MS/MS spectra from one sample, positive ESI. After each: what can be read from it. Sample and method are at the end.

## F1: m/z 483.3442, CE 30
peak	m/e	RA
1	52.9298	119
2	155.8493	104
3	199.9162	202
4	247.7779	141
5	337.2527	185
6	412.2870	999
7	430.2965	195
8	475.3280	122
Composition C26H47N2O6+; not identified further. RT 399 s.

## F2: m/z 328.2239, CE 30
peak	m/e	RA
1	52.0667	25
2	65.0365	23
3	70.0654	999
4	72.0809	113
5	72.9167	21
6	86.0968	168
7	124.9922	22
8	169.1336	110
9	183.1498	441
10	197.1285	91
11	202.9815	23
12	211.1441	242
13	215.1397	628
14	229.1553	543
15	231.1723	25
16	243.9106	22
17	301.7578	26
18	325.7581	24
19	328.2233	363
Tentatively CCC(C)C(NC(=O)C1CCCN1C(=O)C(N)C(C)C)C(=O)O or a related isomer (C16H29N3O4, [M+H]+). Confidence 0.52. RT 401 s.
Peaks: 70.0654: C4H8N+; 72.0809: C4H10N+; 86.0968: C5H12N+; 169.1336: C9H17N2O+; 183.1498: C10H19N2O+; 197.1285: C10H17N2O2+; 211.1441: C11H19N2O2+; 215.1397: C10H19N2O3+; 229.1553: C11H21N2O3+; 328.2233: C16H30N3O4+ precursor
Candidates for C16H29N3O4 [M+H]+, with the chance of each: Ile-Pro-Val, CCC(C)C(N)C(=O)N1CCCC1C(=O)NC(C(=O)O)C(C)C: 0.28; Leu-Pro-Val, CC(C)CC(N)C(=O)N1CCCC1C(=O)NC(C(=O)O)C(C)C: 0.10; CCC(C)C(NC(=O)C1CCCN1C(=O)C(N)C(C)C)C(=O)O: 0.03; other: 0.59

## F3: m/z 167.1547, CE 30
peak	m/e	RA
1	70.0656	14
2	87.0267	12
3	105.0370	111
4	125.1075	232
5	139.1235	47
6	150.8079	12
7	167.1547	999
Ion formula probably C10H19N2+. Confidence 0.73. RT 401 s.
Peaks: 70.0656: C4H8N+; 125.1075: C7H13N2+; 139.1235: C8H15N2+; 167.1547: C10H19N2+ precursor

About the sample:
Mass spectrometer: Thermo Q Exactive Plus Orbitrap
Run type: pooled QC
Method: HILIC, positive mode
Sample: material: Jejunum
Dataset: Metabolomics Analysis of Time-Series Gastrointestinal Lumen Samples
